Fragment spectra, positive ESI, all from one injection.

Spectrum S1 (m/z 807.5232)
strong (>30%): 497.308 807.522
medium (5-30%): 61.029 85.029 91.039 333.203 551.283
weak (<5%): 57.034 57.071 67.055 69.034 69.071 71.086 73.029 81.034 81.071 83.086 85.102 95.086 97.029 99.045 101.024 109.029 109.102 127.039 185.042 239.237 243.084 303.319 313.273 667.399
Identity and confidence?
Small ions: 127.039 C6H7O3+, 109.102 C8H13+, 101.024 C4H5O3+, 97.029 C5H5O2+, 95.086 C7H11+, 91.039 C3H7O3+, 85.102 C6H13+, 85.029 C4H5O2+, 83.086 C6H11+, 81.071 C6H9+, 73.029 C3H5O2+, 71.086 C5H11+, 67.055 C5H7+, 57.071 C4H9+. Eluted at 13.2 min.

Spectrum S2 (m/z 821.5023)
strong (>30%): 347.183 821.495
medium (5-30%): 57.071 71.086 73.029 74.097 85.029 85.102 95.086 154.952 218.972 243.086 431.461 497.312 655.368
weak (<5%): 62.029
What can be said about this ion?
Small ions: 95.086 C7H11+, 85.102 C6H13+, 85.029 C4H5O2+, 74.097 C4H12N+, 73.029 C3H5O2+. Eluted at 12.9 min.

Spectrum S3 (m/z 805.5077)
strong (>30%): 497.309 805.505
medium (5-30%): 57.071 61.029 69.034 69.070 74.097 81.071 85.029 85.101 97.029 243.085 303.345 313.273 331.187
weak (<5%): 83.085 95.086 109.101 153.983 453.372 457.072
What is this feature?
Small ions: 109.101 C8H13+, 97.029 C5H5O2+, 85.101 C6H13+, 85.029 C4H5O2+, 81.071 C6H9+, 74.097 C4H12N+, 69.070 C5H9+. Eluted at 12.8 min.

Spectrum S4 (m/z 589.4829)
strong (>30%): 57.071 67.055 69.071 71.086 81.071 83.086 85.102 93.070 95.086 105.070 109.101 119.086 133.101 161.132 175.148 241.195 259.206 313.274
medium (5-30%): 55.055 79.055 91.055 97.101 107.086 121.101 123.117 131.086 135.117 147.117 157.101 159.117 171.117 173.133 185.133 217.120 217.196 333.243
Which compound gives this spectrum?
Ion formula C37H65O5+; adduct and structure open. Eluted at 13.1 min.
Fragment ions: 55.055 = C4H7+; 57.071 = C4H9+; 67.055 = C5H7+; 69.071 = C5H9+; 71.086 = C5H11+; 79.055 = C6H7+; 81.071 = C6H9+; 83.086 = C6H11+; 85.102 = C6H13+; 91.055 = C7H7+; 93.070 = C7H9+; 95.086 = C7H11+; 97.101 = C7H13+; 105.070 = C8H9+; 107.086 = C8H11+; 109.101 = C8H13+; 119.086 = C9H11+; 121.101 = C9H13+; 123.117 = C9H15+; 131.086 = C10H11+; 133.101 = C10H13+; 135.117 = C10H15+; 147.117 = C11H15+; 157.101 = C12H13+; 159.117 = C12H15+; 161.132 = C12H17+; 171.117 = C13H15+; 173.133 = C13H17+; 175.148 = C13H19+; 185.133 = C14H17+; 217.196 = C16H25+; 241.195 = C18H25+; 259.206 = C18H27O+; 333.243 = C21H33O3+

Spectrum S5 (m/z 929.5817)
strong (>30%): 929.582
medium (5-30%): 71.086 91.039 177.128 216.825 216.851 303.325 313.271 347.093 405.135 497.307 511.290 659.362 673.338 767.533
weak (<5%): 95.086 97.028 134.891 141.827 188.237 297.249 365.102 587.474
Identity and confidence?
Neutral losses: C6H10O5 to 767.533. Small ions: 97.028 C5H5O2+, 91.039 C3H7O3+, 71.086 C5H11+. Eluted at 13.0 min.

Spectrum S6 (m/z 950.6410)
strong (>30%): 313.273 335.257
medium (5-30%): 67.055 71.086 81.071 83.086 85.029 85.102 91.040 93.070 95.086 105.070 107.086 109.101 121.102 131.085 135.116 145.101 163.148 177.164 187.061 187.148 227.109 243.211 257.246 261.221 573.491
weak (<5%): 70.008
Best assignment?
Small ions: 121.102 C9H13+, 107.086 C8H11+, 95.086 C7H11+, 93.070 C7H9+, 91.040 C3H7O3+, 85.102 C6H13+, 85.029 C4H5O2+, 83.086 C6H11+, 81.071 C6H9+, 71.086 C5H11+. Eluted at 13.2 min.

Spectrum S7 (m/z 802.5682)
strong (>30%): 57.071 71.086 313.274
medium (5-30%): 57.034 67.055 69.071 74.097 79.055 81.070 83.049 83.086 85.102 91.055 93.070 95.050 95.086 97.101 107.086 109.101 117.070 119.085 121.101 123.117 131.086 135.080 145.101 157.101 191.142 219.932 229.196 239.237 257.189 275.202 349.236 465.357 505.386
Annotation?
Small ions: 135.080 C9H11O+, 131.086 C10H11+, 121.101 C9H13+, 117.070 C9H9+, 109.101 C8H13+, 107.086 C8H11+, 97.101 C7H13+, 95.086 C7H11+, 95.050 C6H7O+, 93.070 C7H9+, 91.055 C7H7+, 85.102 C6H13+, 83.086 C6H11+, 83.049 C5H7O+, 81.070 C6H9+, 79.055 C6H7+, 74.097 C4H12N+, 71.086 C5H11+, 69.071 C5H9+, 67.055 C5H7+. Eluted at 13.2 min.

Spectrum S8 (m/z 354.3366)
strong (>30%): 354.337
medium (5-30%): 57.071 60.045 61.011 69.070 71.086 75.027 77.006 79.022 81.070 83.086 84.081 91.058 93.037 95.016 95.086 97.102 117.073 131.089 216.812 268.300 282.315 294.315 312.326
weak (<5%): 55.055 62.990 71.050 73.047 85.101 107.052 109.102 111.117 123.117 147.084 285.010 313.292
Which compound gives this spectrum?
Ion formula C22H44NO2+; adduct and structure open. Eluted at 13.2 min.

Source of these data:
Source: Synechococcus sp. PCC 7502
MS platform: Q Exactive HF
Preparation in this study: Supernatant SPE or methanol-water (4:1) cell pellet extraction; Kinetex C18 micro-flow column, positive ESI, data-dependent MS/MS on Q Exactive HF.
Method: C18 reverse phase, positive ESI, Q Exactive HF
Material: cell pellet
Extract: methanol-water (4:1)
Title: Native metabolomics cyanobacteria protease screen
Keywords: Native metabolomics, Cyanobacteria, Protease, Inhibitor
